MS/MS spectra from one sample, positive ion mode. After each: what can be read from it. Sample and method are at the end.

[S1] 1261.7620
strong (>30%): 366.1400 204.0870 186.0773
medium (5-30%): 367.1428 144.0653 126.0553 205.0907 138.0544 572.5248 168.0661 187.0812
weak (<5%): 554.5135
Small ions: 168.0661 C8H10NO3+, 144.0653 C6H10NO3+, 126.0553 C6H8NO2+. Observed at 6.0 min.

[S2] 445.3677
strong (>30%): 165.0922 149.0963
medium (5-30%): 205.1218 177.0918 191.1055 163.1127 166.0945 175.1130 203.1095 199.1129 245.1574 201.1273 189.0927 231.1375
The ion is C29H49O3+. A better scan would help confirm this. Observed at 6.0 min.

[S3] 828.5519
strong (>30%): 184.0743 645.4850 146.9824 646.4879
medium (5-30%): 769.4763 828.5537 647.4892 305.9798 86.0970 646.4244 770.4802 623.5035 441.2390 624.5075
Tentative composition C46H80NNaO8P+. Likely class: Glycerophospholipids. Estimated probability 0.89. Observed at 6.1 min.
Assigned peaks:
- m/z 86.0970 C5H12N+
- m/z 146.9824 C2H5NaO4P+
- m/z 624.5075 C35H72NNaO4P+
- m/z 769.4763 C43H71NaO8P+
- m/z 828.5537 precursor

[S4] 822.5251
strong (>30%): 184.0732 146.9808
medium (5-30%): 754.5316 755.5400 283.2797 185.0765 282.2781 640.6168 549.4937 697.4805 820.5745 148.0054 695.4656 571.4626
Tentatively the lipid PS 39:6 (C45H76NO10P, [M+H]+). Estimated probability 0.59. Observed at 6.3 min.
Assigned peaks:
- m/z 146.9808 C3HNO6+•
- m/z 184.0732 C5H15NO4P+
- m/z 282.2781 C18H36NO+
- m/z 549.4937 C38H63NO+•
- m/z 695.4656 C39H68O8P+
- m/z 697.4805 C39H70O8P+

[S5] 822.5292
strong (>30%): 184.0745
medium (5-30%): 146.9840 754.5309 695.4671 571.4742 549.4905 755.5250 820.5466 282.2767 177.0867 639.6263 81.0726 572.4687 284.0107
C45H77NO10P+; most likely C45H76NO10P as [M+H]+. No structure assigned. Likely class: Glycerophospholipids. Estimated probability 0.76. Observed at 6.4 min.
Assigned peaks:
- m/z 146.9840 C4H4O4P+
- m/z 184.0745 C5H15NO4P+
- m/z 571.4742 C37H63O4+
- m/z 572.4687 C36H62NO4+
- m/z 695.4671 C39H68O8P+
- m/z 755.5250 C42H76O9P+

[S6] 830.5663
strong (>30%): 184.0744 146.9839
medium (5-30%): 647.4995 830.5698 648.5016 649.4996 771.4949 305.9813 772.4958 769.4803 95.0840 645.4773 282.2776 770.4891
Tentative composition C46H82NNaO8P+. Estimated probability 0.76. Observed at 6.6 min.
Assigned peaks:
- m/z 146.9839 C4H4O4P+
- m/z 771.4949 C43H73NaO8P+
- m/z 830.5698 precursor

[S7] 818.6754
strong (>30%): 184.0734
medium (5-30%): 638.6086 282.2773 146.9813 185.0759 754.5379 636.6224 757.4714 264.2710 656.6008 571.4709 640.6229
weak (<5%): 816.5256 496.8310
Tentatively the lipid SM 40:2;O3 (C45H89N2O7P, [M+NH4]+). Estimated probability 0.56. Observed at 6.6 min.
Assigned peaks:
- m/z 184.0734 C5H15NO4P+
- m/z 640.6229 C40H82NO4+

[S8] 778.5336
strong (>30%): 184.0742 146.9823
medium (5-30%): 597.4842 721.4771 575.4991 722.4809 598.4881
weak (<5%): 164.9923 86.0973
Tentative composition C42H78NNaO8P+. Likely class: Glycerophospholipids. Estimated probability 0.59. Observed at 6.8 min.
Assigned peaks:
- m/z 86.0973 C5H12N+
- m/z 146.9823 C2H5NaO4P+
- m/z 164.9923 C2H7NaO5P+
- m/z 721.4771 C39H71NaO8P+

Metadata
Source: Mus musculus
Instrument: impact
Study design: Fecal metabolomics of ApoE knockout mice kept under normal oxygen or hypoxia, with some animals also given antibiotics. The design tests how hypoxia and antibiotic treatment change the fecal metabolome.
Genotype: ApoE knockout
Material: feces
Dataset: ApoE-Knockout Mice Hypoxia Antibiotics
Repository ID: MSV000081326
